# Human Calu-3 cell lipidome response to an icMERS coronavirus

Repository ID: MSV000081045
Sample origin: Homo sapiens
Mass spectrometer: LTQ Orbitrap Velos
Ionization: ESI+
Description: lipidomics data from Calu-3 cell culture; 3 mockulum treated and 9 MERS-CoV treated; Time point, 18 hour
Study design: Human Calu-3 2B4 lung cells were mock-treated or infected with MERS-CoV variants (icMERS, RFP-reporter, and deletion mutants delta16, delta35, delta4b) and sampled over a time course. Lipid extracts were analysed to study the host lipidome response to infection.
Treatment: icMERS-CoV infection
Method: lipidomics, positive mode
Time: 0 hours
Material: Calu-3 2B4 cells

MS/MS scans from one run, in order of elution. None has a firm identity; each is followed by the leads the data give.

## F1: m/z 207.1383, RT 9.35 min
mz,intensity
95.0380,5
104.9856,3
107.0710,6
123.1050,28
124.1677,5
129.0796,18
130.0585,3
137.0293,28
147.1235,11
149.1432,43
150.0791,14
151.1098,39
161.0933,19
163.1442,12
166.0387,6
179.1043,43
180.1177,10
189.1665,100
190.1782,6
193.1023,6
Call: Composition C13H19O2+; not identified further. This scan alone may not settle the call. Much of the strong signal is not assigned to this ion.

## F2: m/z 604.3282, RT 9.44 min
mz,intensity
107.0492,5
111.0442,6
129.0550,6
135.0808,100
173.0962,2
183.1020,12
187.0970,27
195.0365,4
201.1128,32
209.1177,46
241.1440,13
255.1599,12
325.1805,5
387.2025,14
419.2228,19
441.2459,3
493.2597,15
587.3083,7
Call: C36H46NO7+; most likely C36H42O7 as [M+NH4]+. No structure assigned. (p = 0.74).
Peak assignments: 107.0492 C7H7O+; 111.0442 C6H7O2+; 129.0550 C6H9O3+; 135.0808 C9H11O+; 183.1020 C10H15O3+; 187.0970 C9H15O4+; 201.1128 C10H17O4+; 209.1177 C12H17O3+; 241.1440 C13H21O4+; 255.1599 C14H23O4+; 325.1805 C21H25O3+; 419.2228 C27H31O4+; 493.2597 C30H37O6+
Candidates for C36H42O7 [M+NH4]+, with the chance of each: CC(C)(c1ccc(O)cc1)c1ccc(OCC(O)COc2ccc(C(C)(C)c3ccc(OCC(O)CO)cc3)cc2)cc1, p=0.44; none of these, p=0.56

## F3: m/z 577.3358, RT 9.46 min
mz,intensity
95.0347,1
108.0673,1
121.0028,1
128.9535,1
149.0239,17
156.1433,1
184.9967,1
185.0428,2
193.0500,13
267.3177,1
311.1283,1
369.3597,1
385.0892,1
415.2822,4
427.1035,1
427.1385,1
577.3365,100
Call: Best ion formula, uncertain: C30H50NaO9+. This scan alone may not settle the call. (p = 0.67).
Peak assignments: 95.0347 C2H7O4+; 149.0239 C8H5O3+; 185.0428 C6H10NaO5+; 193.0500 C10H9O4+; 311.1283 C19H19O4+; 415.2822 C24H40NaO4+; 577.3365 C30H50NaO9+ (precursor)
